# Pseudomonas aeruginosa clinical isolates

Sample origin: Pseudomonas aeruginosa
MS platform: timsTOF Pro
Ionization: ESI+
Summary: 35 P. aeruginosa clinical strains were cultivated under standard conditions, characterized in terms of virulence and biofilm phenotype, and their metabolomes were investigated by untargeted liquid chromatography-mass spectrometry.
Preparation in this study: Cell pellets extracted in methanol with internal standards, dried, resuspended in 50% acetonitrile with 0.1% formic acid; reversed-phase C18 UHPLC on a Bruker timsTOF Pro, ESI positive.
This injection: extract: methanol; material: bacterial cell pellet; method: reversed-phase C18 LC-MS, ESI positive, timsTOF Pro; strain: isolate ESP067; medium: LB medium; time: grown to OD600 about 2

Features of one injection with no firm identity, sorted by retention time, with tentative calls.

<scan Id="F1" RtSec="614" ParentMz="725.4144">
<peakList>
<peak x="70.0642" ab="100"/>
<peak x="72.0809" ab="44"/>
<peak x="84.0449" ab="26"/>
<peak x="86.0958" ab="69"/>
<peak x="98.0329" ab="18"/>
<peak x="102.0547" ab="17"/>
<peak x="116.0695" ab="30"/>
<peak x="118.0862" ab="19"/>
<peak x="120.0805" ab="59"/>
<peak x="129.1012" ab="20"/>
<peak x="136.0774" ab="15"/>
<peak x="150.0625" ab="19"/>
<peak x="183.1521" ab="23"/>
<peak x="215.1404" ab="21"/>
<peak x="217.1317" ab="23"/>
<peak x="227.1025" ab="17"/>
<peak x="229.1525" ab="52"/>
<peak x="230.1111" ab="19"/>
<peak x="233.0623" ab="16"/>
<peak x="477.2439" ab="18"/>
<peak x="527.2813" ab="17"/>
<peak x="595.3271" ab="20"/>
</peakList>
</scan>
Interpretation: Fragments with one fitting formula: 120.0805 C8H10N+, 118.0862 C5H12NO2+, 102.0547 C4H8NO2+, 84.0449 C4H6NO+, 72.0809 C4H10N+. Possible markers: 120.0805 (phenylalanine immonium), 84.0449 (glutamate or glutamine fragment).

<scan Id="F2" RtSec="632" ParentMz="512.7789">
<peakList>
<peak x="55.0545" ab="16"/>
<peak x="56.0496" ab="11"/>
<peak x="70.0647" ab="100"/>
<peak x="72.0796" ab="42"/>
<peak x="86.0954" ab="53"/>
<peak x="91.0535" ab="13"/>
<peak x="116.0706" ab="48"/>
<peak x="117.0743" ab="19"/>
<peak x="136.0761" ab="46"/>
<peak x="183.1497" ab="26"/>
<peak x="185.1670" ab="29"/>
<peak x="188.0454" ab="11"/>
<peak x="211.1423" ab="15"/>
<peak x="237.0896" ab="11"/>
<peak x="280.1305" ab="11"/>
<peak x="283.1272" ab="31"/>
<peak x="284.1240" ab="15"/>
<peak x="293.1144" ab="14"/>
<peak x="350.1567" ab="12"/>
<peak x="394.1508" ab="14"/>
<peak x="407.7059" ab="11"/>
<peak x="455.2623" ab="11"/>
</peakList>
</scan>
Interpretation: Fragments with one fitting formula: 136.0761 C8H10NO+, 116.0706 C5H10NO2+, 70.0647 C4H8N+, 56.0496 C3H6N+, 55.0545 C4H7+. Possible markers: 136.0761 (tyrosine immonium), 70.0647 (proline immonium).

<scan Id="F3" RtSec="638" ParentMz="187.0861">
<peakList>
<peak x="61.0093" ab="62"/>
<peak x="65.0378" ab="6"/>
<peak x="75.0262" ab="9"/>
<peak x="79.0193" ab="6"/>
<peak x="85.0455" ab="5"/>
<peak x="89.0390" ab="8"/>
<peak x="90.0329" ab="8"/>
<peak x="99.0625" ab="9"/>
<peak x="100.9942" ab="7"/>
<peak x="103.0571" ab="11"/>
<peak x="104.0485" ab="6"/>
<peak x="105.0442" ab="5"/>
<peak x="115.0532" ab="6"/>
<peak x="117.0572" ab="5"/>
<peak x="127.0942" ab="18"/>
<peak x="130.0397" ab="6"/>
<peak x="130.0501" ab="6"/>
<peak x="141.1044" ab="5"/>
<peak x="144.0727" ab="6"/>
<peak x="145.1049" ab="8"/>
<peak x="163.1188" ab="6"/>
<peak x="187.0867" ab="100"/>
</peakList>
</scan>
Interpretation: Tentative composition C11H11N2O+.

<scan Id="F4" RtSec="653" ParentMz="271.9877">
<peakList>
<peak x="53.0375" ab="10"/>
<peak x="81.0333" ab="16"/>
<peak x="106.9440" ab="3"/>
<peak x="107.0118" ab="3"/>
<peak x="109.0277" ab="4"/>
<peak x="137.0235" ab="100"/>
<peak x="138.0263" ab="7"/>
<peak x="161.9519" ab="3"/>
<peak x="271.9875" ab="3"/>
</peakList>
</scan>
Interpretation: Tentative composition C11H8Cl2NO3+. Confidence 0.78.
Annotated peaks: m/z 81.0333 C5H5O+; m/z 109.0277 C6H5O2+; m/z 137.0235 C7H5O3+; m/z 271.9875 precursor

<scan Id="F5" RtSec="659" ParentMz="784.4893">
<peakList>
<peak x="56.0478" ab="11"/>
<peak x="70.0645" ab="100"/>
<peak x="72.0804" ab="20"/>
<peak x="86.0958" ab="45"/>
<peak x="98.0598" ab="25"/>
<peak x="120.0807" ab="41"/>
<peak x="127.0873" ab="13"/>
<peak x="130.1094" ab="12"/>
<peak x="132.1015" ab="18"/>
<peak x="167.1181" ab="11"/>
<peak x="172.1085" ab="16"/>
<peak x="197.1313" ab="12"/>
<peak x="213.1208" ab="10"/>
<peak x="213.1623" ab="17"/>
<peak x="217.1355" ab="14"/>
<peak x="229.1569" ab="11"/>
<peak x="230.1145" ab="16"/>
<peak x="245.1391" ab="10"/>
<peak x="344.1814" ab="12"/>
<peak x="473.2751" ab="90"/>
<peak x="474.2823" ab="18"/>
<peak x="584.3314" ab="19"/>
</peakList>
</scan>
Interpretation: Fragments with one fitting formula: 167.1181 C9H15N2O+, 127.0873 C6H11N2O+, 120.0807 C8H10N+, 98.0598 C5H8NO+, 86.0958 C5H12N+, 72.0804 C4H10N+, 70.0645 C4H8N+. Possible markers: 120.0807 (phenylalanine immonium), 86.0958 (leucine or isoleucine immonium), 70.0645 (proline immonium).

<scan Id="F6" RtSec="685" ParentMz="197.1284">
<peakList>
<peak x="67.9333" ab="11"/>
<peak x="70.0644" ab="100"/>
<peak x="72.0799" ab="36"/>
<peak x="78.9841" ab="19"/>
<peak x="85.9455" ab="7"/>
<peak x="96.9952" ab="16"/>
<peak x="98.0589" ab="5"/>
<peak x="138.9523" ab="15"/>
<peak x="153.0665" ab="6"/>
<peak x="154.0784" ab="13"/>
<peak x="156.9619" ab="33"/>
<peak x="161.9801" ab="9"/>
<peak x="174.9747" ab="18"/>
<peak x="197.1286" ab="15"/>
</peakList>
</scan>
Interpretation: Ion C10H17N2O2+, likely [M+H]+ of C10H16N2O2; structure open. Confidence 0.72.
Annotated peaks: m/z 70.0644 C4H8N+; m/z 72.0799 C4H10N+; m/z 153.0665 C7H9N2O2+; m/z 197.1286 precursor
Ranked candidates for C10H18N2O3 [M+H-H2O]+: Valylproline, CC(C)C(N)C(=O)N1CCCC1C(=O)O, p=18%; not listed, p=82%

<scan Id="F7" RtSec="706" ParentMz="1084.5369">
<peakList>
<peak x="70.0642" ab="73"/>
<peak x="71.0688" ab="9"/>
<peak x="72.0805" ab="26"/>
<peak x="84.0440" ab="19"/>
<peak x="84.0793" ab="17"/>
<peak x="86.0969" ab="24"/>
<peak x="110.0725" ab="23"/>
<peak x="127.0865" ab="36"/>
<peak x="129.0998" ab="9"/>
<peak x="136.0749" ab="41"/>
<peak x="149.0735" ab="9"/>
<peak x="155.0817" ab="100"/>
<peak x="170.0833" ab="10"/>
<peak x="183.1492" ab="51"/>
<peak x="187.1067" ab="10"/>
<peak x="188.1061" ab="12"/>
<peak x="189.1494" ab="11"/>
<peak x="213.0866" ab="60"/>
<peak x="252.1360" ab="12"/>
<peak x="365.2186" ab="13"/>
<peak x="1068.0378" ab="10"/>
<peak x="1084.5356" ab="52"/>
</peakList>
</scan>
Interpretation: Fragments with one fitting formula: 155.0817 C7H11N2O2+, 127.0865 C6H11N2O+, 86.0969 C5H12N+, 84.0440 C4H6NO+, 72.0805 C4H10N+. Possible markers: 86.0969 (leucine or isoleucine immonium), 84.0440 (glutamate or glutamine fragment).

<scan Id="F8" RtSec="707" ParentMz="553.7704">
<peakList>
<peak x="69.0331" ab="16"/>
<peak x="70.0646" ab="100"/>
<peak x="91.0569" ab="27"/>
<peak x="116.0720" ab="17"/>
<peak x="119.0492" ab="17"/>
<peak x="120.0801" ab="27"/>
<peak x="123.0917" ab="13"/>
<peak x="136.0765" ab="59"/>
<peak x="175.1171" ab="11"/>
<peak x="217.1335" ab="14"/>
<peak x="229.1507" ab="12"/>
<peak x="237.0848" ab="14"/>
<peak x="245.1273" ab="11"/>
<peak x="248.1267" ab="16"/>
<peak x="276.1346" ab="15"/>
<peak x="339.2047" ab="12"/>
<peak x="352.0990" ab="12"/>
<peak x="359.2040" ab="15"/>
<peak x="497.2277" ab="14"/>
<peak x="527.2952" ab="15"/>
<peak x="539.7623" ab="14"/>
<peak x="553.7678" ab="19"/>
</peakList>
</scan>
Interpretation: Fragments with one fitting formula: 123.0917 C7H11N2+, 70.0646 C4H8N+. Possible markers: 70.0646 (proline immonium).

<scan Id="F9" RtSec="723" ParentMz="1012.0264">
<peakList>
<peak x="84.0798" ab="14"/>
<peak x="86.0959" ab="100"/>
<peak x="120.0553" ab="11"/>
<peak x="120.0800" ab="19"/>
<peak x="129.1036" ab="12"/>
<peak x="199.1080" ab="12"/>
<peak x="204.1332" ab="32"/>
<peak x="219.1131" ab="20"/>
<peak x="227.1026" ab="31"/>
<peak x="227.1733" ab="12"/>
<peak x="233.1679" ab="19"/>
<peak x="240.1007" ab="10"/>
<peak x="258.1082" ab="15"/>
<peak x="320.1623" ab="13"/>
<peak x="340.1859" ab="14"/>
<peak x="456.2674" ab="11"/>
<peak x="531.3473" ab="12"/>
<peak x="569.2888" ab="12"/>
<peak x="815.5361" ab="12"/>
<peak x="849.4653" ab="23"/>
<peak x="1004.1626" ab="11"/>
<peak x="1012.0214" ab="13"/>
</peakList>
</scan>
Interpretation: Fragments with one fitting formula: 120.0553 C6H6N3+, 86.0959 C5H12N+. Possible markers: 86.0959 (leucine or isoleucine immonium).

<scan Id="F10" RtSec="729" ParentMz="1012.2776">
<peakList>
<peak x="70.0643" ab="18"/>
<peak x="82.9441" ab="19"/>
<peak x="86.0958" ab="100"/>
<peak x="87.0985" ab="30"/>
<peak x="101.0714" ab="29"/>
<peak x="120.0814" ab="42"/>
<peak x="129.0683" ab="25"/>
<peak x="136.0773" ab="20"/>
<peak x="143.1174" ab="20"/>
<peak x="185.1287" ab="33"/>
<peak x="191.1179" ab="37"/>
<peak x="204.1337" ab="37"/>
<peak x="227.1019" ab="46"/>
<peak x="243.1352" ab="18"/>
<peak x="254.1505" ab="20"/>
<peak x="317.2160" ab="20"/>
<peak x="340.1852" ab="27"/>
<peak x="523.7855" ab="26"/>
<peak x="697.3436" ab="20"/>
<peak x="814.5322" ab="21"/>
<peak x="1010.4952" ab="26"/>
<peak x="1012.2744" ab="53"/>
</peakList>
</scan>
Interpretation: Fragments with one fitting formula: 120.0814 C8H10N+, 101.0714 C4H9N2O+, 86.0958 C5H12N+. Possible markers: 120.0814 (phenylalanine immonium), 86.0958 (leucine or isoleucine immonium).

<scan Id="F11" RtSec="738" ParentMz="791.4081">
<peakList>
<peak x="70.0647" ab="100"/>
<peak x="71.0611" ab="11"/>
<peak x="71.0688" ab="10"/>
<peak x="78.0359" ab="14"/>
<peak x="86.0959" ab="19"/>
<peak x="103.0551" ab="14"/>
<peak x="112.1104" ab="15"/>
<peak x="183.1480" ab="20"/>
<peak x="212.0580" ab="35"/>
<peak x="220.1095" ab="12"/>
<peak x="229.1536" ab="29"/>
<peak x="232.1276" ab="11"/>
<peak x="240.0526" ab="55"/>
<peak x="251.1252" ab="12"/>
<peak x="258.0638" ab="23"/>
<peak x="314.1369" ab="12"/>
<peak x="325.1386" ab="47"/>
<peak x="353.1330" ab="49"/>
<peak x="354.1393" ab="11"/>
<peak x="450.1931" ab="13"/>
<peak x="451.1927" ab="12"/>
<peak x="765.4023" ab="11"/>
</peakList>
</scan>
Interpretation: Fragments with one fitting formula: 86.0959 C5H12N+, 70.0647 C4H8N+. Possible markers: 86.0959 (leucine or isoleucine immonium), 70.0647 (proline immonium).

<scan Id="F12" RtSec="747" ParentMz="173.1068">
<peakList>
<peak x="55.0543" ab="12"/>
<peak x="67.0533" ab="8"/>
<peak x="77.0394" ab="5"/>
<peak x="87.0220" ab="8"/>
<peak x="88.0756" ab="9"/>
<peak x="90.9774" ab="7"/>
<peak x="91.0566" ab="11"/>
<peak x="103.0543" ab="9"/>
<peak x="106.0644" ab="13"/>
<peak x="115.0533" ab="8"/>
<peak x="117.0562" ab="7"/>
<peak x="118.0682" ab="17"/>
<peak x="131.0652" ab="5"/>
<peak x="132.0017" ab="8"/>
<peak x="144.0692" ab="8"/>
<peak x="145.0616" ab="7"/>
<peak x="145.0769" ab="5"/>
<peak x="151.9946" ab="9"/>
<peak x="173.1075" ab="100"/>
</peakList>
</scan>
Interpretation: Tentative composition C11H13N2+.

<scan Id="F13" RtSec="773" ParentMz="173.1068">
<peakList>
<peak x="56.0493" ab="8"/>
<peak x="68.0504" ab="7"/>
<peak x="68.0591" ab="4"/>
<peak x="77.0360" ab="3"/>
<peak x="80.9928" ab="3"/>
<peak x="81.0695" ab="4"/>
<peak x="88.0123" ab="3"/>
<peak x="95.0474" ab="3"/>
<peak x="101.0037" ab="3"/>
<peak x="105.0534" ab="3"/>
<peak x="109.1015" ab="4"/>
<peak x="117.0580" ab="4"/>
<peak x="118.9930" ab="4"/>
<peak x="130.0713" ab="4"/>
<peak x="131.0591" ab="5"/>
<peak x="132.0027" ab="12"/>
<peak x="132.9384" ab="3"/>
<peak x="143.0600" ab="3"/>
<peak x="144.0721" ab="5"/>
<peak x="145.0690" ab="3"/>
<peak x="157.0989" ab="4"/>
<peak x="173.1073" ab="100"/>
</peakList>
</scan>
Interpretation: Tentative composition C11H13N2+. A better scan would help confirm this.

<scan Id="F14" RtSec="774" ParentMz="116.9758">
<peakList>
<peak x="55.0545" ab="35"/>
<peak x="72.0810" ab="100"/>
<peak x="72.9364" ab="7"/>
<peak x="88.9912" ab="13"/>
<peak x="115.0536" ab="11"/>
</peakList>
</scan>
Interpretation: Unknown.

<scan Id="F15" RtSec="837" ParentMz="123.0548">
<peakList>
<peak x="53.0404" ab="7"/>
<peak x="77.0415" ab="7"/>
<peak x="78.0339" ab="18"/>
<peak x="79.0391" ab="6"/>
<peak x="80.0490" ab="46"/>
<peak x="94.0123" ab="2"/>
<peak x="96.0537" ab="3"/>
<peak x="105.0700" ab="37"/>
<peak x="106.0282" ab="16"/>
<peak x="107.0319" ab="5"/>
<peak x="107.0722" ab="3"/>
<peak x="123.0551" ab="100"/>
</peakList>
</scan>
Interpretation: Likely Nicotinamide, NC(=O)c1cccnc1 (C6H6N2O, [M+H]+). A better scan would help confirm this. Confidence 0.73.
Annotated peaks: m/z 78.0339 C5H4N+; m/z 80.0490 C5H6N+; m/z 106.0282 C6H4NO+; m/z 123.0551 precursor
Ranked candidates for C6H6N2O [M+H]+: Nicotinamide, NC(=O)c1cccnc1, p=73%; not listed, p=27%

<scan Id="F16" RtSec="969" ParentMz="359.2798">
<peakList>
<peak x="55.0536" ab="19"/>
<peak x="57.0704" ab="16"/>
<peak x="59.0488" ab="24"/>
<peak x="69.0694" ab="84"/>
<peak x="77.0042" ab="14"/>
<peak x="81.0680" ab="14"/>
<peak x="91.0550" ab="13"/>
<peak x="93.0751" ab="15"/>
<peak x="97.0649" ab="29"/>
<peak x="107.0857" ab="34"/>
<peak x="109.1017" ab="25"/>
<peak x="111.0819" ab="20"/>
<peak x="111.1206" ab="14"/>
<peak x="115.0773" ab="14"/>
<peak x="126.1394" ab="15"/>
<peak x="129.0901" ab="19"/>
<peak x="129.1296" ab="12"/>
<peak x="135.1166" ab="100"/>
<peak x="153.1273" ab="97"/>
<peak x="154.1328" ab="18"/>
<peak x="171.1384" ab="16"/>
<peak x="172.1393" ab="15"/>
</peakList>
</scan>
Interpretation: Tentative composition C20H39O5+. Confidence 0.82.
Annotated peaks: m/z 55.0536 C4H7+; m/z 57.0704 C4H9+; m/z 59.0488 C3H7O+; m/z 69.0694 C5H9+; m/z 91.0550 C7H7+; m/z 97.0649 C6H9O+; m/z 107.0857 C8H11+; m/z 109.1017 C8H13+; m/z 129.0901 C7H13O2+; m/z 135.1166 C10H15+; m/z 153.1273 C10H17O+; m/z 171.1384 C10H19O2+

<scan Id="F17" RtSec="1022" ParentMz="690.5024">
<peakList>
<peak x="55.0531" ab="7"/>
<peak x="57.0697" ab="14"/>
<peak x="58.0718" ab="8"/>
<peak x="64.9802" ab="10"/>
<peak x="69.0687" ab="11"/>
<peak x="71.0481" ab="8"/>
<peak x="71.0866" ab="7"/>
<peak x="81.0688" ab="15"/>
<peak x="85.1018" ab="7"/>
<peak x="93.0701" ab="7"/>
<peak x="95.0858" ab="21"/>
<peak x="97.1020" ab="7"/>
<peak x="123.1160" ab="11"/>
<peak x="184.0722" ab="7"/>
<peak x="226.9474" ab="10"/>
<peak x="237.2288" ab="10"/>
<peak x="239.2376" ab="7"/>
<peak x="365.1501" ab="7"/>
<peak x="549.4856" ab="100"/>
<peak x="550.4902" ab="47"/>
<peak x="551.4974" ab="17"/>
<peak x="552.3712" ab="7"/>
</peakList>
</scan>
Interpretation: Neutral losses: C2H8NO4P to 549.4856. Fragments with one fitting formula: 95.0858 C7H11+, 93.0701 C7H9+, 85.1018 C6H13+, 57.0697 C4H9+.

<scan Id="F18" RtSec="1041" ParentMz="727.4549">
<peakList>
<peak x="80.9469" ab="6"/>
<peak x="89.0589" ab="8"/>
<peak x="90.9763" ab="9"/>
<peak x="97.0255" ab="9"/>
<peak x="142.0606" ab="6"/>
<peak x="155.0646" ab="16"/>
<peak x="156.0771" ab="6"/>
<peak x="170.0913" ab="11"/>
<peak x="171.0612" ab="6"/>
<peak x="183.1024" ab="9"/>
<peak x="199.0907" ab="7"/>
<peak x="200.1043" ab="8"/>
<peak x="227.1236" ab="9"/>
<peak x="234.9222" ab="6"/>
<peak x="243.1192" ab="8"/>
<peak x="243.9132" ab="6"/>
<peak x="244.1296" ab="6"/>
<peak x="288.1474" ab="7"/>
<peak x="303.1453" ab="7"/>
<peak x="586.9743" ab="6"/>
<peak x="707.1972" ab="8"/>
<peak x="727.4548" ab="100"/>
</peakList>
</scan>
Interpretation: Fragments with one fitting formula: 156.0771 C6H10N3O2+, 142.0606 C5H8N3O2+.

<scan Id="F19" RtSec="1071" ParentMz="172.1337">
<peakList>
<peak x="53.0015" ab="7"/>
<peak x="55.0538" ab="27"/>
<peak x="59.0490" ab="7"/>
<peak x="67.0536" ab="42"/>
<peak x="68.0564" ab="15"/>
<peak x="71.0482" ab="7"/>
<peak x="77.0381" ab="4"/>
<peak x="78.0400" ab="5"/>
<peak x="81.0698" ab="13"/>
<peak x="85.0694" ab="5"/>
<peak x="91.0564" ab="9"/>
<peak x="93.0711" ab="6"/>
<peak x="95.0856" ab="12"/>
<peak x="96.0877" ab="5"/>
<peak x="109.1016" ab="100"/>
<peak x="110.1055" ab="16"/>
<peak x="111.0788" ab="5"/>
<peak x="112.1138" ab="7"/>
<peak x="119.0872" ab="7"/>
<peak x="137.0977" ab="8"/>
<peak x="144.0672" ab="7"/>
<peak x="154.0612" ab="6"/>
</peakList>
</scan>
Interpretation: Ion formula C9H18NO2+; adduct and structure open. A better scan would help confirm this. Confidence 0.98.
Annotated peaks: m/z 53.0015 C3HO+; m/z 55.0538 C4H7+; m/z 59.0490 C3H7O+; m/z 67.0536 C5H7+; m/z 71.0482 C4H7O+; m/z 77.0381 C6H5+; m/z 81.0698 C6H9+; m/z 95.0856 C7H11+; m/z 109.1016 C8H13+

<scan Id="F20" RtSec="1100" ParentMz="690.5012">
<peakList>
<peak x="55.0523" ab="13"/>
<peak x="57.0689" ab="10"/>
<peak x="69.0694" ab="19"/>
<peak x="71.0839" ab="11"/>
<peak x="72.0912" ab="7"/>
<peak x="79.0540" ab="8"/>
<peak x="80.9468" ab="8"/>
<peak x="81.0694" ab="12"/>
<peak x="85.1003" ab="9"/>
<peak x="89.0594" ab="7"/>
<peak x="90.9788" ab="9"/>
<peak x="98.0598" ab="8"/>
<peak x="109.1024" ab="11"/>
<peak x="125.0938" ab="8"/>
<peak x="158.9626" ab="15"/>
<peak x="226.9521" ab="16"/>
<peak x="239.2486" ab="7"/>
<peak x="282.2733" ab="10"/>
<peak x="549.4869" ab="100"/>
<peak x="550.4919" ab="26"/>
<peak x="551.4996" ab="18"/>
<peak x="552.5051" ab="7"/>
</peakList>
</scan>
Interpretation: Fragments with one fitting formula: 98.0598 C5H8NO+, 89.0594 C4H9O2+, 81.0694 C6H9+, 79.0540 C6H7+, 69.0694 C5H9+.

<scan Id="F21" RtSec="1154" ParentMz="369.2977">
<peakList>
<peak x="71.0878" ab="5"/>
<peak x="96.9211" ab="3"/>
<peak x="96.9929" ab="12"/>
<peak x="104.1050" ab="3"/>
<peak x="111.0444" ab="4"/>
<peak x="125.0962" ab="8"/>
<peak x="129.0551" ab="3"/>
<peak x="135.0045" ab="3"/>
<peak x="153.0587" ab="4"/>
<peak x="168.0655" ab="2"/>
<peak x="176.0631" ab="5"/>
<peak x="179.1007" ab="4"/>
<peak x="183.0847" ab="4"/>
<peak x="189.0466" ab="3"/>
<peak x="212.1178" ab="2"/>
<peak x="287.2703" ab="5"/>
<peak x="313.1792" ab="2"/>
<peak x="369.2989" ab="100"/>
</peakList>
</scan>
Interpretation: Fragments with one fitting formula: 168.0655 C8H10NO3+, 129.0551 C6H9O3+, 125.0962 C8H13O+, 111.0444 C6H7O2+.

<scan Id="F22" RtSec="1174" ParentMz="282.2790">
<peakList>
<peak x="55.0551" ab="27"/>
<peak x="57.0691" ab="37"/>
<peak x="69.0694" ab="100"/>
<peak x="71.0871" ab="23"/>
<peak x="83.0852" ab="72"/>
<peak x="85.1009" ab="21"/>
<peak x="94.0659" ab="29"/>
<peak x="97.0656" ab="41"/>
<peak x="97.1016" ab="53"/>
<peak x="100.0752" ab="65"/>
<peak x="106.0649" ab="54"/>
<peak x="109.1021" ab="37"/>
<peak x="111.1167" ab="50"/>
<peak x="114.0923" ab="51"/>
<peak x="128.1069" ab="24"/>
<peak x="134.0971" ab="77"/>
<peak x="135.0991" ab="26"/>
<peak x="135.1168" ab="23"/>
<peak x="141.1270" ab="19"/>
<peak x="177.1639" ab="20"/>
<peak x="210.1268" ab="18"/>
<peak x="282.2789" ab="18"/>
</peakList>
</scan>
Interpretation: A weak lead: FA 18:1 amide, C18H35NO, [M+H]+. Confidence 0.51.
Annotated peaks: m/z 55.0551 C4H7+; m/z 57.0691 C4H9+; m/z 69.0694 C5H9+; m/z 83.0852 C6H11+; m/z 85.1009 C6H13+; m/z 94.0659 C6H8N+; m/z 97.0656 C6H9O+; m/z 97.1016 C7H13+; m/z 100.0752 C5H10NO+; m/z 109.1021 C8H13+; m/z 111.1167 C8H15+; m/z 114.0923 C6H12NO+; m/z 128.1069 C7H14NO+; m/z 135.1168 C10H15+; m/z 141.1270 C9H17O+; m/z 282.2789 precursor
